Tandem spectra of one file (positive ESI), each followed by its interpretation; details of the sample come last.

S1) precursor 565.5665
281.2947 = 18 C18H37N2+
282.2803 = 100 C18H36NO+
283.2836 = 28
299.3064 = 23 C18H39N2O+
300.3096 = 7
309.3271 = 15 C20H41N2+
310.3114 = 94 C20H40NO+
311.3162 = 25
327.3370 = 22 C20H43N2O+
565.5680 = 10 precursor
[M+H]+ of C36H72N2O2; probably N-[2-(hexadecanoylamino)ethyl]octadecanamide, CCCCCCCCCCCCCCCCCC(=O)NCCNC(=O)CCCCCCCCCCCCCCC or a near isomer. Likely class: Fatty Acyls. Elutes at 569 s.
Candidates for C36H72N2O2 [M+H]+, with the chance of each: N-[2-(hexadecanoylamino)ethyl]octadecanamide, CCCCCCCCCCCCCCCCCC(=O)NCCNC(=O)CCCCCCCCCCCCCCC, p=73%; none of these, p=27%

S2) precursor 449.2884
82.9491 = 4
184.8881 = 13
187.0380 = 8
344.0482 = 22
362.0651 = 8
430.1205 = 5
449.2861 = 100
The ion is C24H42NaO6+. Another ion of the same compound would help confirm this. Elutes at 579 s.

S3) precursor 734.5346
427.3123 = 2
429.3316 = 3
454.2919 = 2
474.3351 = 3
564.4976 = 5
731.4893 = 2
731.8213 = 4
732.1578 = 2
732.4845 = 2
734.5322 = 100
Best ion formula, uncertain: C44H73NNaO6+. This scan alone may not settle the call. Elutes at 589 s.

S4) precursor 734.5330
429.3307 = 6
474.3388 = 12 C30H45NNaO2+
475.3424 = 3
563.4981 = 5
564.4968 = 34 C33H67NNaO4+
565.5026 = 9
731.4904 = 5
731.8351 = 6
732.1605 = 5
734.5309 = 100 precursor
C44H73NNaO6+; most likely C44H73NO6 as [M+Na]+. No structure assigned. This scan alone may not settle the call. Elutes at 591 s.
Candidates for C44H73NO6 [M+Na]+, with the chance of each: CCCCCC=CCC=CCCCCCCCC(=O)OC1CCC2(C)C(CCC3C2CC(O)C2(C)C(C(C)CCC(=O)NCC(=O)O)CCC32)C1, p=39%; CCCCCC=CCC=CCCCCCCCC(=O)OC1CCC2(C)C(C1)CC(O)C1C2CCC2(C)C(C(C)CCC(=O)NCC(=O)O)CCC12 (in silico), p=5%; none of these, p=56%

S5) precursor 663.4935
128.0329 = 3 C3H7NNaO3+
421.2702 = 9 C21H38N2NaO5+
429.3344 = 3
435.2787 = 2 C23H40NaO6+
559.4581 = 2 C32H63O7+
576.4624 = 11
577.4670 = 5
645.4773 = 5
661.5082 = 3
663.4921 = 100 precursor
Tentatively Topostin D (D640), CCCCCCCCCCCCCC(CC(=O)NCC(=O)NC(CO)C(=O)O)OC(=O)CCCCCCCCCCCC(C)C or a related isomer (C36H68N2O7, [M+Na]+). Likely class: Carboxylic acids and derivatives. Elutes at 590 s.
Candidates for C36H68N2O7 [M+Na]+, with the chance of each: CC(C)CCCCCCCCCCCC(=O)OC(CCCCCCCCCCC(C)C)CC(=O)NCC(=O)NC(CO)C(=O)O, p=30%; Topostin D (D640), CCCCCCCCCCCCCC(CC(=O)NCC(=O)NC(CO)C(=O)O)OC(=O)CCCCCCCCCCCC(C)C, p=11%; NAGlySer 15:0/16:0, CCCCCCCCCCCCCCC(=O)OC(CCCCCCCC)CCCCCCC(=O)NCC(=O)NC(CO)C(=O)O, p=4%; CC(C)CCCCCCCCCCCC(CC(=O)NCC(=O)NC(CO)C(=O)O)OC(=O)CCCCCCCCCCC(C)C (in silico), p=3%; none of these, p=52%

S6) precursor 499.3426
107.0857 = 4 C8H11+
109.1036 = 4 C8H13+
155.0120 = 8
317.2425 = 4
397.2724 = 62 C24H38NaO3+
398.2761 = 23
497.2837 = 5
497.3279 = 13
497.3585 = 21
499.3407 = 100 precursor
C29H48NaO5+; most likely C29H48O5 as [M+Na]+. No structure assigned. Likely class: Steroids and steroid derivatives. This scan alone may not settle the call. Elutes at 459 s.

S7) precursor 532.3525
95.0873 = 8 C7H11+
120.9672 = 83
121.1012 = 11
142.0281 = 16
147.1173 = 6 C11H15+
161.1318 = 6
164.0092 = 100 C2H8NNaO4P+
187.1478 = 6
281.1729 = 11
309.2034 = 7
Tentatively CC(C)CCCC(C)C1CCC2C3CC=C4CC(OP(=O)(O)OCCN)CCC4(C)C3CCC12C or a related isomer (C29H52NO4P, [M+Na]+). Likely class: Steroids and steroid derivatives. Elutes at 479 s.
Candidates for C29H52NO4P [M+Na]+, with the chance of each: CC(C)CCCC(C)C1CCC2C3CC=C4CC(OP(=O)(O)OCCN)CCC4(C)C3CCC12C, p=23%; none of these, p=77%

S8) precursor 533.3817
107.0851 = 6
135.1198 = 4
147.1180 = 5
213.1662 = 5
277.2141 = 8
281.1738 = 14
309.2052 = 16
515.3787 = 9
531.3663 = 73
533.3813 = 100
Best ion formula, uncertain: C30H54NaO6+. This scan alone may not settle the call. Elutes at 462 s.

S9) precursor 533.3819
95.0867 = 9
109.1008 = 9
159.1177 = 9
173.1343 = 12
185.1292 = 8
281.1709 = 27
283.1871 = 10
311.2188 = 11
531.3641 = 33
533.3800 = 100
Low-mass fragments fit 173.1343 C13H17+, 95.0867 C7H11+. Formula candidates: C27H53N2O8+, score 0.46. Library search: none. Elutes at 472 s.

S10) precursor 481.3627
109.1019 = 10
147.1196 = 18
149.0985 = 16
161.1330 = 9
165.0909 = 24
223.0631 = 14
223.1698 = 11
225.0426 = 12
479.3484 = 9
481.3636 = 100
Formula: undetermined. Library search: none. Elutes at 458 s.

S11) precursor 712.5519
158.0817 = 10 C7H12NO3+
215.1812 = 14 C16H23+
229.1592 = 13 C16H21O+
252.1604 = 7 C14H22NO3+
321.2604 = 17 C24H33+
339.2682 = 45 C24H35O+
340.2740 = 14
414.3003 = 100
415.3053 = 33
416.3060 = 8
Tentatively CCCCCC=CCC=CCCCCCCCC(=O)OC1CCC2(C)C(CCC3C2CC(O)C2(C)C(C(C)CCC(=O)NCC(=O)O)CCC32)C1 or a related isomer (C44H73NO6, [M+H]+). Likely class: Steroids and steroid derivatives. Elutes at 589 s.
Candidates for C44H73NO6 [M+H]+, with the chance of each: CCCCCC=CCC=CCCCCCCCC(=O)OC1CCC2(C)C(CCC3C2CC(O)C2(C)C(C(C)CCC(=O)NCC(=O)O)CCC32)C1, p=58%; none of these, p=42%

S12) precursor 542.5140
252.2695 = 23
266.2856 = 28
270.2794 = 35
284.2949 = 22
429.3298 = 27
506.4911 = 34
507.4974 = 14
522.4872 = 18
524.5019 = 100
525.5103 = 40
The ion is C33H68NO4+. Elutes at 586 s.

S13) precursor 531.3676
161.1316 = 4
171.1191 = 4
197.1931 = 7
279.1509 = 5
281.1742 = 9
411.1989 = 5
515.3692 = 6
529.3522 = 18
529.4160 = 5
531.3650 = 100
Best ion formula, uncertain: C30H52NaO6+. This scan alone may not settle the call. Elutes at 461 s.

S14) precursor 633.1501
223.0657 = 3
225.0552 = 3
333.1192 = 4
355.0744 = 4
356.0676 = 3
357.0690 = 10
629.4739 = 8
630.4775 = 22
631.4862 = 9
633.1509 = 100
Best ion formula, uncertain: C27H30NaO16+. This scan alone may not settle the call. Elutes at 530 s.

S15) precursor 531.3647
107.0876 = 3 C8H11+
147.0824 = 3 C10H11O+
187.1496 = 3 C14H19+
277.2177 = 3
279.1564 = 4 C14H24NaO4+
281.1717 = 11 C14H26NaO4+
515.3647 = 3
529.3517 = 17
529.4172 = 3
531.3652 = 100 precursor
Best ion formula, uncertain: C30H52NaO6+. This scan alone may not settle the call. Elutes at 458 s.
Candidates for C30H52O6 [M+Na]+, with the chance of each: CC(=O)OC(C)(C)C(C)CCC(C)C1CCC2C3CC(O)C4(O)CC(O)CC(O)C4(C)C3CCC12C, p=14%; none of these, p=86%

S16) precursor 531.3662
95.0862 = 5 C7H11+
109.1016 = 6 C8H13+
161.1338 = 7 C12H17+
197.1893 = 7
233.1935 = 4 C16H25O+
281.1730 = 16 C14H26NaO4+
307.1895 = 5
309.2030 = 9 C16H30NaO4+
529.3487 = 33
531.3673 = 100 precursor
Best ion formula, uncertain: C30H52NaO6+. Elutes at 455 s.

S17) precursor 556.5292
252.2700 = 29 C17H34N+
253.2167 = 30 C16H29O2+
266.2863 = 57 C18H36N+
270.2805 = 50 C17H36NO+
284.2959 = 77 C18H38NO+
520.5074 = 44 C34H66NO2+
521.5163 = 21
536.5013 = 83
538.5210 = 100 C34H68NO3+
539.5222 = 42
C34H70NO4+; most likely C34H69NO4 as [M+H]+. No structure assigned. Likely class: Sphingolipids. Elutes at 601 s.

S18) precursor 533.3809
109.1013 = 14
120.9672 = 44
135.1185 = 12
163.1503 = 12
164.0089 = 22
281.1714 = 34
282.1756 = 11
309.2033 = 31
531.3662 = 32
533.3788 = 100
Low-mass fragments fit 163.1503 C12H19+, 135.1185 C10H15+. Formula: undetermined. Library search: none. Elutes at 473 s.

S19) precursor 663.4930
128.0333 = 3 C3H7NNaO3+
421.2659 = 7
422.2668 = 4
429.3342 = 11
430.3346 = 4
435.2774 = 4 C23H40NaO6+
576.4611 = 12
577.4617 = 4
645.4831 = 3 C36H66N2NaO6+
663.4917 = 100
Tentatively Topostin D (D640), CCCCCCCCCCCCCC(CC(=O)NCC(=O)NC(CO)C(=O)O)OC(=O)CCCCCCCCCCCC(C)C or a related isomer (C36H68N2O7, [M+Na]+). Likely class: Carboxylic acids and derivatives. This scan alone may not settle the call. Elutes at 588 s.
Candidates for C36H68N2O7 [M+Na]+, with the chance of each: CC(C)CCCCCCCCCCCC(=O)OC(CCCCCCCCCCC(C)C)CC(=O)NCC(=O)NC(CO)C(=O)O, p=30%; Topostin D (D640), CCCCCCCCCCCCCC(CC(=O)NCC(=O)NC(CO)C(=O)O)OC(=O)CCCCCCCCCCCC(C)C, p=10%; NAGlySer 15:0/16:0, CCCCCCCCCCCCCCC(=O)OC(CCCCCCCC)CCCCCCC(=O)NCC(=O)NC(CO)C(=O)O, p=4%; CC(C)CCCCCCCCCCCC(CC(=O)NCC(=O)NC(CO)C(=O)O)OC(=O)CCCCCCCCCCC(C)C (in silico), p=3%; none of these, p=53%

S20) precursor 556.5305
252.2704 = 23 C17H34N+
253.2167 = 30 C16H29O2+
266.2861 = 49 C18H36N+
270.2793 = 29 C17H36NO+
284.2957 = 74 C18H38NO+
520.5078 = 31 C34H66NO2+
536.5036 = 61
537.5087 = 23
538.5200 = 100 C34H68NO3+
539.5219 = 44
Likely the lipid Cer 34:0;O3 (C34H69NO4, [M+H]+). Elutes at 602 s.

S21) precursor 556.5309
252.2702 = 12 C17H34N+
254.2480 = 15 C16H32NO+
266.2853 = 45 C18H36N+
270.2804 = 19 C17H36NO+
284.2956 = 78 C18H38NO+
285.3004 = 15
520.5092 = 37 C34H66NO2+
521.5125 = 12
538.5191 = 100 C34H68NO3+
539.5240 = 42
Likely the lipid Cer 34:0;O3 (C34H69NO4, [M+H]+). Elutes at 609 s.

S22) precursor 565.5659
142.9410 = 6
281.2958 = 13 C18H37N2+
282.2804 = 92 C18H36NO+
283.2853 = 19
299.3066 = 30 C18H39N2O+
309.3276 = 20 C20H41N2+
310.3122 = 100 C20H40NO+
311.3139 = 27
327.3372 = 25 C20H43N2O+
565.5657 = 7 precursor
[M+H]+ of C36H72N2O2; probably N-[2-(hexadecanoylamino)ethyl]octadecanamide, CCCCCCCCCCCCCCCCCC(=O)NCCNC(=O)CCCCCCCCCCCCCCC or a near isomer. Elutes at 563 s.
Candidates for C36H72N2O2 [M+H]+, with the chance of each: N-[2-(hexadecanoylamino)ethyl]octadecanamide, CCCCCCCCCCCCCCCCCC(=O)NCCNC(=O)CCCCCCCCCCCCCCC, p=73%; none of these, p=27%

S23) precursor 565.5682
164.0093 = 8
281.2937 = 19
282.2801 = 96 C18H36NO+
283.2827 = 13
299.3055 = 26 C18H39N2O+
309.3266 = 21 C20H41N2+
310.3125 = 100 C20H40NO+
311.3145 = 29
327.3386 = 21 C20H43N2O+
328.3456 = 12
[M+H]+ of C36H72N2O2; probably N-[2-(hexadecanoylamino)ethyl]octadecanamide, CCCCCCCCCCCCCCCCCC(=O)NCCNC(=O)CCCCCCCCCCCCCCC or a near isomer. Likely class: Fatty Acyls. Elutes at 561 s.
Candidates for C36H72N2O2 [M+H]+, with the chance of each: N-[2-(hexadecanoylamino)ethyl]octadecanamide, CCCCCCCCCCCCCCCCCC(=O)NCCNC(=O)CCCCCCCCCCCCCCC, p=73%; none of these, p=27%

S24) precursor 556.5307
252.2701 = 14 C17H34N+
266.2849 = 46 C18H36N+
270.2803 = 24 C17H36NO+
284.2965 = 72 C18H38NO+
285.2987 = 16
520.5078 = 39 C34H66NO2+
521.5126 = 15
536.5018 = 17
538.5200 = 100 C34H68NO3+
539.5236 = 40
Likely the lipid Cer 34:0;O3 (C34H69NO4, [M+H]+). Elutes at 604 s.

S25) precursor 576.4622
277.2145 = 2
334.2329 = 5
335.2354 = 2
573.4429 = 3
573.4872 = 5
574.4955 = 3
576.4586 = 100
The ion is C33H63NNaO5+. This scan alone may not settle the call. Elutes at 614 s.

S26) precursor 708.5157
245.1572 = 18 C16H21O2+
309.2592 = 90
337.2516 = 56
355.2658 = 76
412.2843 = 27
430.2971 = 25
436.2859 = 31 C26H39NNaO3+
692.5184 = 27
693.5307 = 19
708.5145 = 100 precursor
C42H71NNaO6+; most likely C42H71NO6 as [M+Na]+. No structure assigned. Likely class: Steroids and steroid derivatives. Another ion of the same compound would help confirm this. Elutes at 600 s.

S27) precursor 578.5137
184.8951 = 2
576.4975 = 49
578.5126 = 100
The ion is C34H69NNaO4+. Another ion of the same compound would help confirm this. Elutes at 606 s.

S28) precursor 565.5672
281.2972 = 21 C18H37N2+
282.2800 = 100 C18H36NO+
283.2840 = 21
299.3069 = 27 C18H39N2O+
309.3242 = 18
310.3122 = 95 C20H40NO+
311.3153 = 26
327.3375 = 25 C20H43N2O+
328.3402 = 6
565.5723 = 14 precursor
[M+H]+ of C36H72N2O2; probably N-[2-(hexadecanoylamino)ethyl]octadecanamide, CCCCCCCCCCCCCCCCCC(=O)NCCNC(=O)CCCCCCCCCCCCCCC or a near isomer. Likely class: Fatty Acyls. Elutes at 576 s.
Candidates for C36H72N2O2 [M+H]+, with the chance of each: N-[2-(hexadecanoylamino)ethyl]octadecanamide, CCCCCCCCCCCCCCCCCC(=O)NCCNC(=O)CCCCCCCCCCCCCCC, p=73%; none of these, p=27%

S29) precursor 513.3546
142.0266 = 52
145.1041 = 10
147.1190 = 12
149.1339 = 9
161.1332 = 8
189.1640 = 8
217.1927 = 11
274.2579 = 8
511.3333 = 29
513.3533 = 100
Low-mass fragments fit 149.1339 C11H17+. Formula: undetermined. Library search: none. Elutes at 470 s.

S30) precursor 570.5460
266.2856 = 55 C18H36N+
267.2334 = 19 C17H31O2+
284.2956 = 77 C18H38NO+
285.3008 = 15
534.5241 = 35 C35H68NO2+
535.5271 = 16
550.5203 = 54
551.5223 = 21
552.5345 = 100 C35H70NO3+
553.5376 = 39
A weak lead: Cer 35:0;O3, C35H71NO4, [M+H]+. Elutes at 617 s.

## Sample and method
Organism: Homo sapiens
Mass spectrometer: maXis
Preparation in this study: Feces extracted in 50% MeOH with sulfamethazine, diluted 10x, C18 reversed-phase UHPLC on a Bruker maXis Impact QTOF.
Extract: 50% methanol
Clinical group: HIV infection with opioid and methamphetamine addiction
Method: C18 RP-UHPLC, Bruker maXis Impact
Treatment: with buffer
Material: feces
Dataset: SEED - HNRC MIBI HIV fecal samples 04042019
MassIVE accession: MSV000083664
